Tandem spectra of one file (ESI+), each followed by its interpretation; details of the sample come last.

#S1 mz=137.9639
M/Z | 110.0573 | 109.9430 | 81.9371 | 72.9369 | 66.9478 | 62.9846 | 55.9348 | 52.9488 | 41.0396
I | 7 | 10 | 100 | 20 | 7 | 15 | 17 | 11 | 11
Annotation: Likely inorganic or metal-containing ion. Confidence 0.80.

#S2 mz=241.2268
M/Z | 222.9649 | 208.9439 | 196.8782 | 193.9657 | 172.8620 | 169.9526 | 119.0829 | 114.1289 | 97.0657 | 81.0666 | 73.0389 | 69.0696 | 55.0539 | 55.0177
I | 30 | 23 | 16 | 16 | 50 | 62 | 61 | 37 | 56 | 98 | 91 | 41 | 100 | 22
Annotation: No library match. No formula scored well. Fragments with one fitting formula: 73.0389 C2H5N2O+, 69.0696 C5H9+, 55.0539 C4H7+, 55.0177 C3H3O+.

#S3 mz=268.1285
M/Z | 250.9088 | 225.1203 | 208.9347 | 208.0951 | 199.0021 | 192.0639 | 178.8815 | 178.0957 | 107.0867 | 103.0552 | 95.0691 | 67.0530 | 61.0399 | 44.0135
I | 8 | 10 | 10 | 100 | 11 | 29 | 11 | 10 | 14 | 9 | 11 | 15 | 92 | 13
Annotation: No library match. Formula candidates: C12H18N3O4+, score 0.70. Top candidate: [M+H]+ of C12H17N3O4. Assuming C12H18N3O4+: assigned ions: 208.0951 C11H14NO3+, 192.0639 C10H10NO3+, 44.0135 CH2NO+.

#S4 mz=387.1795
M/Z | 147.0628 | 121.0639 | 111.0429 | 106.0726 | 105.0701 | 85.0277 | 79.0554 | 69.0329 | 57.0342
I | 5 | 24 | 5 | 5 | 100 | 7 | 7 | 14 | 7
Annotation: Ion formula probably C22H27O6+. Confidence 0.73.
Peaks: 121.0639 C8H9O+; 111.0429 C6H7O2+; 105.0701 C8H9+; 85.0277 C4H5O2+; 69.0329 C4H5O+; 57.0342 C3H5O+
Ranked candidates for C22H26O6 [M+H]+: Cc1ccc(C2OC3COC(c4ccc(C)cc4)OC3C(C(O)CO)O2)cc1 (0.34); Cc1ccccc1C1(C)OC2COC(c3ccccc3)OC2C(C(O)CO)O1 (0.11); Cc1ccc(C2OCC(C(O)C(O)C3COC(c4ccc(C)cc4)O3)O2)cc1 (0.06); CC1(c2ccccc2)OC2COC(C)(c3ccccc3)OC2C(C(O)CO)O1 (0.05); Cc1ccc(C2OCC(C3OC(c4ccc(C)cc4)OC3C(O)CO)O2)cc1 (0.04); none of these (0.40)

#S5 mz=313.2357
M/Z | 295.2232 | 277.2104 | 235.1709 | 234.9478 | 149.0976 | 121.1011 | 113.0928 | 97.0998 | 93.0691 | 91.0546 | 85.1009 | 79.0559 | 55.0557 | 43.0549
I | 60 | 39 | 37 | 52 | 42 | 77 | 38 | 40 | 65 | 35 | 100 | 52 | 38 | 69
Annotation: Ion formula probably C18H33O4+.

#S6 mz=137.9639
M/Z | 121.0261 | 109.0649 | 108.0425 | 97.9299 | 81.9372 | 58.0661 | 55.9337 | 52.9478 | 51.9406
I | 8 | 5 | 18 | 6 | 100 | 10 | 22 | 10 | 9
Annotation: Likely inorganic or metal-containing ion. Confidence 0.80.

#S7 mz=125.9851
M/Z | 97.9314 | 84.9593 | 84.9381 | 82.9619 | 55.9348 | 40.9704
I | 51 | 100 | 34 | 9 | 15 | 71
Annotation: Likely inorganic or metal-containing ion. Confidence 0.80.

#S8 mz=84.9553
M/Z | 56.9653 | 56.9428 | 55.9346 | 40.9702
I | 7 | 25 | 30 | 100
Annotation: Likely inorganic or metal-containing ion. Confidence 0.80.

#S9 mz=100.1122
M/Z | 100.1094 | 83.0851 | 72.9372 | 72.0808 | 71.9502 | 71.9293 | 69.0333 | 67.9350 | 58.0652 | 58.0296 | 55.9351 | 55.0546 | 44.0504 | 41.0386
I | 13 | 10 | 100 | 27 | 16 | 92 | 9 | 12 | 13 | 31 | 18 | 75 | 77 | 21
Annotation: Likely formula C6H13N ([M+H]+, ion C6H14N+).

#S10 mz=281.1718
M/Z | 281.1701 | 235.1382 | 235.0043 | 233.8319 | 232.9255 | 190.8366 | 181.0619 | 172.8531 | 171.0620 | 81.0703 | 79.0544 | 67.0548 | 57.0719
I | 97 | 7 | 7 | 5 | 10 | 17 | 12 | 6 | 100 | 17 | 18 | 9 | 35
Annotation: Ion formula probably C14H26NaO4+. Confidence 0.76.
Peaks: 281.1701 C14H26NaO4+ precursor; 171.0620 C6H12NaO4+ (C8H14 lost); 81.0703 C6H9+; 79.0544 C6H7+; 67.0548 C5H7+

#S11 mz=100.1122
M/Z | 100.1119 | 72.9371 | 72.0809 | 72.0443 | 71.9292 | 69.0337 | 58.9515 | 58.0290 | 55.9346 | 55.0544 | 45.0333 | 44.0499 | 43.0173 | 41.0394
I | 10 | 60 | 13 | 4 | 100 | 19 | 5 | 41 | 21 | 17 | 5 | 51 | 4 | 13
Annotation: Likely formula C6H13N ([M+H]+, ion C6H14N+). Much of the strong signal is not assigned to this ion.

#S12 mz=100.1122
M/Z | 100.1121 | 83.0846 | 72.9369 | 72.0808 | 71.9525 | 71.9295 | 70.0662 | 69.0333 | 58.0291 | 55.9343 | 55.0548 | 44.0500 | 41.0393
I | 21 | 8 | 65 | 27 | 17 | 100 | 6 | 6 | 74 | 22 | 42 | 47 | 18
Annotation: Likely formula C6H13N ([M+H]+, ion C6H14N+). Much of the strong signal is not assigned to this ion.

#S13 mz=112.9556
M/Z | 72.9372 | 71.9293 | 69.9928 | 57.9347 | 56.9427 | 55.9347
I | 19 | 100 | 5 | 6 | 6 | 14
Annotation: Likely inorganic or metal-containing ion. Confidence 0.80.

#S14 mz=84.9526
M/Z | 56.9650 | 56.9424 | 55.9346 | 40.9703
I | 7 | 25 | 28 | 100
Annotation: Likely inorganic or metal-containing ion. Confidence 0.80.

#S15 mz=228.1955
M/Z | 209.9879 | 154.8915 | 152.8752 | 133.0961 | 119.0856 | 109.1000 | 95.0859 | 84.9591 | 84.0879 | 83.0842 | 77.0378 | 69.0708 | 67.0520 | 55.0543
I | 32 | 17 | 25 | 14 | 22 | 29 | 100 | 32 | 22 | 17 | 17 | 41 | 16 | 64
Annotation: Composition C13H26NO2+; not identified further.

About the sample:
Sample origin: Homo sapiens
MS platform: 6545 Q-TOF LC/MS
Dataset: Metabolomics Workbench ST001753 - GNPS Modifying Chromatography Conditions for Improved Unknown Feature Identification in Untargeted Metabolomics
Keywords: GNPS
Accession: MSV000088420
